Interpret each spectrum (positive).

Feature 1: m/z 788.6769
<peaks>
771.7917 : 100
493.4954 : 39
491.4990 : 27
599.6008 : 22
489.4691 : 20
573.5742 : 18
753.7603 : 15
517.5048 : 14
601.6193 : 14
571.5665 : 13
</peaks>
Ion formula C49H90NO6+; adduct and structure open. A better scan would help confirm this. RT = 1542 s

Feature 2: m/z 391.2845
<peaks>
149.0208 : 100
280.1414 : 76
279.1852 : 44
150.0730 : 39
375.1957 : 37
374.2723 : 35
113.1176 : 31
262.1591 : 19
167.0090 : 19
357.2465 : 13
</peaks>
Ion formula probably C24H39O4+. Much of the strong signal is not assigned to this ion. RT = 1499 s

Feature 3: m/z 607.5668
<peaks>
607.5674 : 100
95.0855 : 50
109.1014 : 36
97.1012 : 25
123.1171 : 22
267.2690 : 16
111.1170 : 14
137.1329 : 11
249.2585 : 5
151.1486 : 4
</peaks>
Ion formula C39H75O4+; adduct and structure open. Likely class: Glycerolipids. Confidence 1.00. RT = 1506 s.
Annotated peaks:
m/z 95.0855 C7H11+
m/z 97.1012 C7H13+
m/z 109.1014 C8H13+
m/z 111.1170 C8H15+
m/z 123.1171 C9H15+
m/z 137.1329 C10H17+
m/z 151.1486 C11H19+
m/z 249.2585 C18H33+
m/z 267.2690 C18H35O+
m/z 607.5674 precursor

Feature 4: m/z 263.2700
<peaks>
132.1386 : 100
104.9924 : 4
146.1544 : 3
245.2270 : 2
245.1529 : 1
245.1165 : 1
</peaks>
Ion formula probably C14H35N2O2+. Confidence 0.74. RT = 1537 s.
Annotated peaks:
m/z 132.1386 C7H18NO+

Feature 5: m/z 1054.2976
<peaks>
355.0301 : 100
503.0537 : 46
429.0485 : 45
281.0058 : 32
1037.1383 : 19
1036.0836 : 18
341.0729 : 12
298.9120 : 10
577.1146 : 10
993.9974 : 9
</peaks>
Reads as siloxane background ion. A better scan would help confirm this. Confidence 0.93. RT = 1517 s

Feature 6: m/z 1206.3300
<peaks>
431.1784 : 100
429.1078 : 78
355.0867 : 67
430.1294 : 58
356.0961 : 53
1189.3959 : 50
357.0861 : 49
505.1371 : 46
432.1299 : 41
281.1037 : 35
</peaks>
Reads as siloxane background ion. A better scan would help confirm this. Confidence 0.91. RT = 1553 s

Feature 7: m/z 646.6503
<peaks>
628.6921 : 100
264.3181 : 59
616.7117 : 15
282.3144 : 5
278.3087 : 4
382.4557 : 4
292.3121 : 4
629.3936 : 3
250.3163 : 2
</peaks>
Ion formula probably C43H84NO2+. A better scan would help confirm this. Much of the strong signal is not assigned to this ion. RT = 1544 s

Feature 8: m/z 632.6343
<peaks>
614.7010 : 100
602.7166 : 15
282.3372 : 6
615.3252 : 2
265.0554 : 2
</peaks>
Ion formula probably C42H82NO2+. A better scan would help confirm this. Much of the strong signal is not assigned to this ion. RT = 1520 s

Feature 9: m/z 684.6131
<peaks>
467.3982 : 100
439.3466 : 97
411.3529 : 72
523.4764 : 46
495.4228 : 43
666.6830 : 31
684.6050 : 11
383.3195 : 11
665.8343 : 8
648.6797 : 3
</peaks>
Ion formula probably C41H82NO6+. RT = 1519 s

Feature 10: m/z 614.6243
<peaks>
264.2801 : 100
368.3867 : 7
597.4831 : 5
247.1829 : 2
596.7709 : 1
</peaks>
Ion formula probably C42H80NO+. Confidence 0.73. RT = 1524 s

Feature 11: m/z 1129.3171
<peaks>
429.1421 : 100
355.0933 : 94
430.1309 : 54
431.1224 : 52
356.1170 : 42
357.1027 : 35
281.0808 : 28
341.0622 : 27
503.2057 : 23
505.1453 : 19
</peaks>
Reads as siloxane background ion. A better scan would help confirm this. Confidence 0.93. RT = 1529 s

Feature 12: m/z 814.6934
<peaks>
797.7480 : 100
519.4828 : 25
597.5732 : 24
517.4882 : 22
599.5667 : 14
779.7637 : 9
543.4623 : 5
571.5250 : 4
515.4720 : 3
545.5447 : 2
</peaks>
Ion formula probably C51H92NO6+. A better scan would help confirm this. Much of the strong signal is not assigned to this ion. RT = 1545 s

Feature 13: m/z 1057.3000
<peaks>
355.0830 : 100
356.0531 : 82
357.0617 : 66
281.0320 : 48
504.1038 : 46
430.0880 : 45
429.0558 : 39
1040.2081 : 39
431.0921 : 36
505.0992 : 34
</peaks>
Reads as siloxane background ion. A better scan would help confirm this. Confidence 0.93. RT = 1506 s

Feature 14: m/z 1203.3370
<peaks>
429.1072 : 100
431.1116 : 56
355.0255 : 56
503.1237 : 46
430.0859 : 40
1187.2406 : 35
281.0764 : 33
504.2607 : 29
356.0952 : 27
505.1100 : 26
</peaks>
Reads as siloxane background ion. A better scan would help confirm this. Confidence 0.93. RT = 1551 s

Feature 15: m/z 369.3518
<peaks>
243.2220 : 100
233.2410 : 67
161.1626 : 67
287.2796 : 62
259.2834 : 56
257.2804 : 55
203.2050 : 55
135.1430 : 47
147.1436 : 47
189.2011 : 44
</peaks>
Ion formula C27H45+; adduct and structure open. A better scan would help confirm this. Much of the strong signal is not assigned to this ion. RT = 1523 s

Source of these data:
MS platform: LTQ Velos ETD
This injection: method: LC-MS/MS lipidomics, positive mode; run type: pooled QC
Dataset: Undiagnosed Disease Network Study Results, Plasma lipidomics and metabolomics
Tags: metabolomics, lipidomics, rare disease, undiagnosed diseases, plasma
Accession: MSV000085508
